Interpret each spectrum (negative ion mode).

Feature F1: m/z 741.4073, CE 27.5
59.0125[12]
71.0126[11]
151.1121[16] C10H15O-
169.1227[64] C10H17O2-
185.1177[17] C10H17O3-
197.1175[23] C11H17O3-
209.1179[36] C12H17O3-
213.1125[12] C11H17O4-
295.2278[28] C18H31O3-
741.4080[100] C38H61O14- precursor
-> Likely formula C38H62O14 ([M-H]-, ion C38H61O14-). Confidence 0.73.

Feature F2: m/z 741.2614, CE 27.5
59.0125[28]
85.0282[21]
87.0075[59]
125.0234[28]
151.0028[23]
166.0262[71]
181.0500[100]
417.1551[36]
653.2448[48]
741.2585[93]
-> Likely formula C34H46O18 ([M-H]-, ion C34H45O18-).

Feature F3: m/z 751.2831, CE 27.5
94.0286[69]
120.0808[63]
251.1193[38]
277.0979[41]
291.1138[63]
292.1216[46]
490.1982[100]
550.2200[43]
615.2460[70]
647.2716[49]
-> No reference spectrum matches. Ranked ion formulas (unconfirmed): C37H43N4O13- (score 0.08, explains 90%).

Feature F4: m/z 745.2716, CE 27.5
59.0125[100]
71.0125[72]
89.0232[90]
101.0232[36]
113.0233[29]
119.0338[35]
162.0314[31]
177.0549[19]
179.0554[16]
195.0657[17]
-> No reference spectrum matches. No confident formula.

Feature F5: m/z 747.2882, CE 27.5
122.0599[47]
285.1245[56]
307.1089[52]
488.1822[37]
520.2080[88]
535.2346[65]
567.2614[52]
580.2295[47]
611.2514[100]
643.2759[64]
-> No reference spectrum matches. Ranked ion formulas (unconfirmed): C38H43N4O12- (score 0.16, explains 93%).

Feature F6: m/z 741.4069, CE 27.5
59.0125[10]
71.0125[8]
151.1120[16] C10H15O-
169.1227[100] C10H17O2-
197.1177[14] C11H17O3-
209.1178[9] C12H17O3-
213.1128[14] C11H17O4-
309.2079[7] C18H29O4-
449.2032[10] C20H33O11-
741.4069[91] C38H61O14- precursor
-> Likely formula C38H62O14 ([M-H]-, ion C38H61O14-). Confidence 0.75.

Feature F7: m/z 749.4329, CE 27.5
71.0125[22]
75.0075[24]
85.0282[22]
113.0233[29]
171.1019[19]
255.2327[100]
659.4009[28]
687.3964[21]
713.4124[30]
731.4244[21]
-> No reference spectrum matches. No confident formula. Mass differences fit H2O to 731.4244, 2 H2O to 713.4124.

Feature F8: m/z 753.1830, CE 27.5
57.0333[15]
109.0283[12]
125.0234[100]
137.0235[20] C7H5O3-
161.0235[22] C9H5O3-
175.0393[12] C10H7O3-
177.0186[13] C9H5O4-
289.0719[33] C15H13O6-
407.0772[61] C22H15O8-
451.1047[13] C24H19O9-
-> Likely formula C40H34O15 ([M-H]-, ion C40H33O15-). Class: Flavonoids. Confidence 0.97.

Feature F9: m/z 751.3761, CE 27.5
59.0125[17]
71.0125[14]
113.0235[9] C5H5O3-
125.0234[11]
169.1225[33] C10H17O2-
197.1177[67] C11H17O3-
209.1177[100] C12H17O3-
687.3230[35] C33H51O15- (C2H8O2 lost)
719.3505[55] C34H55O16- (CH4O lost)
751.3775[48] C35H59O17- precursor
-> Ion formula probably C35H59O17-. Confidence 0.77.

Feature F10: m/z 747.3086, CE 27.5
59.0125[26]
81.0333[4]
125.0235[5] C6H5O3-
125.0598[4]
165.0913[30] C10H13O2-
209.0815[100] C11H13O4-
210.0851[5]
233.0816[30] C13H13O4-
251.0923[11] C13H15O5-
371.1347[50] C17H23O9-
-> Ion formula probably C34H51O18-. Confidence 0.81.

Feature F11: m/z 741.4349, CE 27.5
78.9578[100]
152.9950[52] C3H6O5P-
195.1384[14] C12H19O2-
277.2172[8] C18H29O2-
295.2279[35] C18H31O3-
309.2071[9] C18H29O4-
431.2204[22] C21H36O7P-
445.1998[17] C21H34O8P-
449.2314[7] C21H38O8P-
741.4351[39] C39H66O11P- precursor
-> Likely formula C39H67O11P ([M-H]-, ion C39H66O11P-). Confidence 0.77.

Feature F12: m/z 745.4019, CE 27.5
59.0125[17]
183.1380[9]
195.1382[9]
205.1226[8] C13H17O2-
211.1334[100] C12H19O3-
212.1370[6]
223.1335[89] C13H19O3-
253.0922[7] C9H17O8-
447.2230[9] C21H35O10-
459.2234[14] C22H35O10-
-> Ion formula probably C37H61O15-. Confidence 0.59.

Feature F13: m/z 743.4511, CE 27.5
78.9578[100]
96.9684[10]
152.9951[56] C3H6O5P-
171.1018[12] C9H15O3-
281.2488[30] C18H33O2-
295.2281[31] C18H31O3-
311.2230[18] C18H31O4-
431.2203[22] C21H36O7P-
447.2138[25]
743.4515[58] C39H68O11P- precursor
-> The ion is C39H68O11P-. Class: Glycerophospholipids. Confidence 0.95.

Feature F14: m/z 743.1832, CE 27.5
59.0125[3]
133.0284[3]
284.0326[40] C15H8O6-•
285.0403[79] C15H9O6-
286.0432[6]
447.0930[100] C21H19O11-
448.0977[9]
-> Ion formula probably C35H35O18-. Confidence 0.79.

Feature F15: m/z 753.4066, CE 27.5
59.0125[16]
109.0647[29]
163.1122[22] C11H15O-
197.1175[29] C11H17O3-
207.1020[100] C12H15O3-
225.1127[40] C12H17O4-
253.0934[19] C9H17O8-
291.1968[28] C18H27O3-
309.2072[62] C18H29O4-
753.4061[43] C39H61O14- precursor
-> Likely formula C39H62O14 ([M-H]-, ion C39H61O14-). Confidence 0.73.

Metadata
Organism listed for the study: Indigofera bungeana
Acquired on: Q Exactive
Study: Reference metabolome of Indigofera bungeana, several tissues, redundant spectra removed
